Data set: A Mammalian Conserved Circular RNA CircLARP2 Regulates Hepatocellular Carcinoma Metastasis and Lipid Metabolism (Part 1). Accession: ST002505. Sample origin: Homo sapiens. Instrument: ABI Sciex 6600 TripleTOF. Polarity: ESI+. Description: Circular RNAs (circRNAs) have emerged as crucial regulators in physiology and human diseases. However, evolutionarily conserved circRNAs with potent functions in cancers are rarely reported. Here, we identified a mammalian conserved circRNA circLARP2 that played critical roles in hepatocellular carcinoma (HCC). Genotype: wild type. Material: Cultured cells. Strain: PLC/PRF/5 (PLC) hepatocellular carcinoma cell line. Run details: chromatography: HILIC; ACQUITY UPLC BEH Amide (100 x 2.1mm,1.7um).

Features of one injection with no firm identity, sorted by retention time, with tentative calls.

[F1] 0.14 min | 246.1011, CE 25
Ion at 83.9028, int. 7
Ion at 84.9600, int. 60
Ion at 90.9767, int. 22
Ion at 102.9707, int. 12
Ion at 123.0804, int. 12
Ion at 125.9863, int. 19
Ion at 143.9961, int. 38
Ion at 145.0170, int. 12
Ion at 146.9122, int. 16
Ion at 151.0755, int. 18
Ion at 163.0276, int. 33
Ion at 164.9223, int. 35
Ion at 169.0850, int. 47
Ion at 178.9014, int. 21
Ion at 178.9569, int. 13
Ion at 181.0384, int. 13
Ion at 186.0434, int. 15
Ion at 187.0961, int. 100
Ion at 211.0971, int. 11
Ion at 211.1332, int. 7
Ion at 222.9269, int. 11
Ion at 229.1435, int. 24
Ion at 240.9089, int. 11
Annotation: Small ions: 151.0755 C9H11O2+, 123.0804 C8H11O+. Formula: undetermined. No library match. The spectrum may be mixed.

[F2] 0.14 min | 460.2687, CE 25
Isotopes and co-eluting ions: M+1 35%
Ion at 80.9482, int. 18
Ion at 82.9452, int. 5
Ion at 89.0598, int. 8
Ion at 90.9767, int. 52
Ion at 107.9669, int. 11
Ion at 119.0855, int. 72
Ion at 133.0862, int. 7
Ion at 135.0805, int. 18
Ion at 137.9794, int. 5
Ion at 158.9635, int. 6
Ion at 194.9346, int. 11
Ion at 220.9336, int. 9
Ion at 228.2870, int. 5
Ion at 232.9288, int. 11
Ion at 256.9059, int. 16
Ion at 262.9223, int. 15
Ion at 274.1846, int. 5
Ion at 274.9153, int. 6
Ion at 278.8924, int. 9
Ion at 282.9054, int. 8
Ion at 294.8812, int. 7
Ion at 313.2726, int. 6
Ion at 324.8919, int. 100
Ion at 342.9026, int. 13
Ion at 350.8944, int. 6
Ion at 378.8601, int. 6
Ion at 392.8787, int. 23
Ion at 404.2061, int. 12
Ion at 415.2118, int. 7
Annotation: Small ions: 135.0805 C9H11O+, 133.0862 C6H13O3+, 119.0855 C9H11+, 89.0598 C4H9O2+. Formula: undetermined. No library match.

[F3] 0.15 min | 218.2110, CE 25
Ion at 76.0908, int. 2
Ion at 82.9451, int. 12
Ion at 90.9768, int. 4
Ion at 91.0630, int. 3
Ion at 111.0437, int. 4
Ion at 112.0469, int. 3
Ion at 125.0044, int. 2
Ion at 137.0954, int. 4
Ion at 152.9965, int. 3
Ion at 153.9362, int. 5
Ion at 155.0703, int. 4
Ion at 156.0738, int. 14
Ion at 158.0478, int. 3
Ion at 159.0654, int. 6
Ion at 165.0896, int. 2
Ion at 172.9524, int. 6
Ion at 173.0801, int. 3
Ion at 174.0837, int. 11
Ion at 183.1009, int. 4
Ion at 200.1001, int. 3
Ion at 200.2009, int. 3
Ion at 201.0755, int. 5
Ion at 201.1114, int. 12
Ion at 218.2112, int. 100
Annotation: Formula: undetermined. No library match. The spectrum may be mixed.

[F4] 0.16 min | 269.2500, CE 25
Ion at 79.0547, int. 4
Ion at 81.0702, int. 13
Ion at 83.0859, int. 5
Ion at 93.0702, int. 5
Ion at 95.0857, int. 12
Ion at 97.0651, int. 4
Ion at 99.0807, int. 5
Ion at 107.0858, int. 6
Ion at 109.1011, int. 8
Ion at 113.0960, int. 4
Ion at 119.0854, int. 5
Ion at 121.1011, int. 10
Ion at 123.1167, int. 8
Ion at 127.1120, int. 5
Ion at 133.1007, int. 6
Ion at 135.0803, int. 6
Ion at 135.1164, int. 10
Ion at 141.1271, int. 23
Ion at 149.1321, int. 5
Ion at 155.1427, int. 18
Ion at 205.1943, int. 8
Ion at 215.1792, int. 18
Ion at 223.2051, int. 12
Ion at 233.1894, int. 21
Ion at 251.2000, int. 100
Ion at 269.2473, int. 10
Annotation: Formula: undetermined. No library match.

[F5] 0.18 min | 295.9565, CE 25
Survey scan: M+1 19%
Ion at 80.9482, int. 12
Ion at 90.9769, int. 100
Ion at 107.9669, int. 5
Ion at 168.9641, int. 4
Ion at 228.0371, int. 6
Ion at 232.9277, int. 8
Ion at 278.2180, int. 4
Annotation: Reads as inorganic or metal-containing ion.

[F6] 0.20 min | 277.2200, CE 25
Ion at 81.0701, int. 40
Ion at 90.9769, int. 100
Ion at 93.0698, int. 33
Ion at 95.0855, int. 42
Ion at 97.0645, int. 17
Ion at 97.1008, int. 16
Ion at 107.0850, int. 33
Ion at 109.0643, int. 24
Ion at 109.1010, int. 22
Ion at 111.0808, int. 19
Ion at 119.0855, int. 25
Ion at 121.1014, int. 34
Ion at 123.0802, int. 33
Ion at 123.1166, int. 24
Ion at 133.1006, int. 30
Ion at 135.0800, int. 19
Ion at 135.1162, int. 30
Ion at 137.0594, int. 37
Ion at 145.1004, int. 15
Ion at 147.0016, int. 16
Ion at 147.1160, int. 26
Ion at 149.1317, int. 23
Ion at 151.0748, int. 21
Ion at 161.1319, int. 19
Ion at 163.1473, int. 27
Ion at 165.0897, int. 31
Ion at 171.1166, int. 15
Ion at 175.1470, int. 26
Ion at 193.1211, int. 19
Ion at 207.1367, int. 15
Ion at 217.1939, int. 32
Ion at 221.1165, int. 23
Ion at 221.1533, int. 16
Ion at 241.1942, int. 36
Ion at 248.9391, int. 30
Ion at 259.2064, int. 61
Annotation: Formula: undetermined. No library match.

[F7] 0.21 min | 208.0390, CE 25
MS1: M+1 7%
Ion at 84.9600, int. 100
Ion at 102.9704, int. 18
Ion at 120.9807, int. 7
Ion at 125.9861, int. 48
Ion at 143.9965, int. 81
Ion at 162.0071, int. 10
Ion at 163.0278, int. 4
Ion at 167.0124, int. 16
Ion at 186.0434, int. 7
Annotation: Likely calcium adduct ion: CaC7H10N3O2+.

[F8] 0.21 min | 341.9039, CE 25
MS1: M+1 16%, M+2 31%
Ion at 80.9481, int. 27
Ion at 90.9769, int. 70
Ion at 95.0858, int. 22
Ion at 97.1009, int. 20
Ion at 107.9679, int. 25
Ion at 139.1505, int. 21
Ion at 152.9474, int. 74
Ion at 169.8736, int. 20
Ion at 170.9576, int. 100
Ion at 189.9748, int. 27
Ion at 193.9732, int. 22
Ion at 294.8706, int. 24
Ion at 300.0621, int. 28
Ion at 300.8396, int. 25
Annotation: Reads as inorganic or metal-containing ion.

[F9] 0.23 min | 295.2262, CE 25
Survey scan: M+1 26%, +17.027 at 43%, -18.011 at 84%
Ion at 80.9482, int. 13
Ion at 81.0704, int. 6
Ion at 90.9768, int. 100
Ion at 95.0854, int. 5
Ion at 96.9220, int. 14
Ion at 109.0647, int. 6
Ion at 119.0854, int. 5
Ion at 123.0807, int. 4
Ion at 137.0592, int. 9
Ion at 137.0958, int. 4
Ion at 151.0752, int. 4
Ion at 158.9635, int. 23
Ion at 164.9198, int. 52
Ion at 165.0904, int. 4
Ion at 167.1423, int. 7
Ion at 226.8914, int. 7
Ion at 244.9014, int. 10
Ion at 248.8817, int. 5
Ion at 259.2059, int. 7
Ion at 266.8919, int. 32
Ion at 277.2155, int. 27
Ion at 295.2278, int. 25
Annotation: C18H31O3+; most likely C18H30O3 as [M+H]+. No structure assigned. Much of the strong signal is not assigned to this ion.

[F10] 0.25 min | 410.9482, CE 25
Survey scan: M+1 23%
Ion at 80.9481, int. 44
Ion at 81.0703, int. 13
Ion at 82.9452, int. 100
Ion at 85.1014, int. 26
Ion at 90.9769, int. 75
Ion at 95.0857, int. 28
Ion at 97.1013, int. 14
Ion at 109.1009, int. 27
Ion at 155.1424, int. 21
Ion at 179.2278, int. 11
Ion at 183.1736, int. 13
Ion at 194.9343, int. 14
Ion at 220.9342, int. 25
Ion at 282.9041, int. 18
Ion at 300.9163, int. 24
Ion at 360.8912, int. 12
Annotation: Small ions: 109.1009 C8H13+, 97.1013 C7H13+, 95.0857 C7H11+, 85.1014 C6H13+, 81.0703 C6H9+. Formula: undetermined. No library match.

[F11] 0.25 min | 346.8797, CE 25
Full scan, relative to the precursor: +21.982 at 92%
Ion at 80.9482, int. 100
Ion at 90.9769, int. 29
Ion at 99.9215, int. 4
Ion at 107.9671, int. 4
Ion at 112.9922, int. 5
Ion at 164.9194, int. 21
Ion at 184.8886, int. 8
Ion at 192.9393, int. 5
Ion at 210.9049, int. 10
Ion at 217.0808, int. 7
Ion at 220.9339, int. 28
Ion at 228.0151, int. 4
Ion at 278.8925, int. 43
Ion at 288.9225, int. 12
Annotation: Reads as inorganic or metal-containing ion.

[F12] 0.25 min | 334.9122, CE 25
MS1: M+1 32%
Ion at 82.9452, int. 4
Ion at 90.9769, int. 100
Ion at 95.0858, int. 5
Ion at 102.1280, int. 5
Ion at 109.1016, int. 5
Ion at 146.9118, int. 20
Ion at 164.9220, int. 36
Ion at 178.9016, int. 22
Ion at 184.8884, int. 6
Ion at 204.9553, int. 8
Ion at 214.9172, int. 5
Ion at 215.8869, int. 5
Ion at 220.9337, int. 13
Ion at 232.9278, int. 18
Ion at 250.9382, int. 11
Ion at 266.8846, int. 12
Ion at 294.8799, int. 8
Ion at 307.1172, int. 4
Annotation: Reads as inorganic or metal-containing ion.

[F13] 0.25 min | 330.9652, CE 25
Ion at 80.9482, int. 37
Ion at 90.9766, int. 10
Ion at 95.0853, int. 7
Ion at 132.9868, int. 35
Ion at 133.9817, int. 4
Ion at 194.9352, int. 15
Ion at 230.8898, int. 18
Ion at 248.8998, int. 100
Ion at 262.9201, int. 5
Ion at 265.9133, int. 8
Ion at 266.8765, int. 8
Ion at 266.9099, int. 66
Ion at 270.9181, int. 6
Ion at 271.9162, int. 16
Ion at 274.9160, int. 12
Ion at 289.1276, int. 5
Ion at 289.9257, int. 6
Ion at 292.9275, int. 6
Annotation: Reads as inorganic or metal-containing ion.

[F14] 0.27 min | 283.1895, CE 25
Ion at 80.9482, int. 59
Ion at 81.0703, int. 28 C6H9+
Ion at 83.0859, int. 28 C6H11+
Ion at 89.0600, int. 99
Ion at 93.0703, int. 17 C7H9+
Ion at 95.0856, int. 55 C7H11+
Ion at 97.1013, int. 21 C7H13+
Ion at 107.0857, int. 26 C8H11+
Ion at 109.1013, int. 35 C8H13+
Ion at 111.0803, int. 24 C7H11O+
Ion at 119.0854, int. 22 C9H11+
Ion at 121.1010, int. 28 C9H13+
Ion at 123.1166, int. 20 C9H15+
Ion at 125.0954, int. 17 C8H13O+
Ion at 133.0856, int. 46
Ion at 135.1165, int. 17 C10H15+
Ion at 137.0595, int. 28 C8H9O2+
Ion at 137.0963, int. 19 C9H13O+
Ion at 147.1164, int. 18 C11H15+
Ion at 149.1316, int. 23 C11H17+
Ion at 165.1261, int. 17
Ion at 201.1641, int. 19 C15H21+
Ion at 215.2626, int. 21
Ion at 218.9476, int. 35
Ion at 218.9841, int. 38
Ion at 219.1745, int. 28 C15H23O+
Ion at 232.9278, int. 43
Ion at 236.9579, int. 38
Ion at 237.1845, int. 19 C15H25O2+
Ion at 242.2472, int. 21
Ion at 247.1693, int. 92 C16H23O2+
Ion at 250.9385, int. 34
Ion at 265.1795, int. 100 C16H25O3+
Ion at 265.2160, int. 92
Ion at 265.2481, int. 23
Ion at 283.1906, int. 22 precursor
Annotation: C16H27O4+; most likely C16H26O4 as [M+H]+. No structure assigned. The spectrum may be mixed.

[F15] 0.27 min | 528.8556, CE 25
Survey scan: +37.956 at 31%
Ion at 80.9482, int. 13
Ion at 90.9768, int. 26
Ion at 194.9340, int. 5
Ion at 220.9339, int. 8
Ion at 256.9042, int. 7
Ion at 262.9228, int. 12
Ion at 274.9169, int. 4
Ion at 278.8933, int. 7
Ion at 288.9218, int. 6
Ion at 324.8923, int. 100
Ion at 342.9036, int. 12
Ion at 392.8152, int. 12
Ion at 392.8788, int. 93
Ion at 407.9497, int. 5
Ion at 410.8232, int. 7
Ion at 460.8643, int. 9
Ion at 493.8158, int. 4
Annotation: Reads as inorganic or metal-containing ion.

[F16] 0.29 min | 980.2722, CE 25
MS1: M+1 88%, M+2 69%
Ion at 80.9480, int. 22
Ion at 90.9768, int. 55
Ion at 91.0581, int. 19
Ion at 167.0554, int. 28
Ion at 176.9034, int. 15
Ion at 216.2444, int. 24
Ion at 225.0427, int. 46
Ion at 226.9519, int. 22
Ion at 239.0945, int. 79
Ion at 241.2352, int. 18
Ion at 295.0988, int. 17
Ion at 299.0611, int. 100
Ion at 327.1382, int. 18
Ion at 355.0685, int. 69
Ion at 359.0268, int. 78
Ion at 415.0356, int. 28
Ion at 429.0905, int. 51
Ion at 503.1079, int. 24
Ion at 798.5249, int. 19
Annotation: Reads as siloxane background ion.
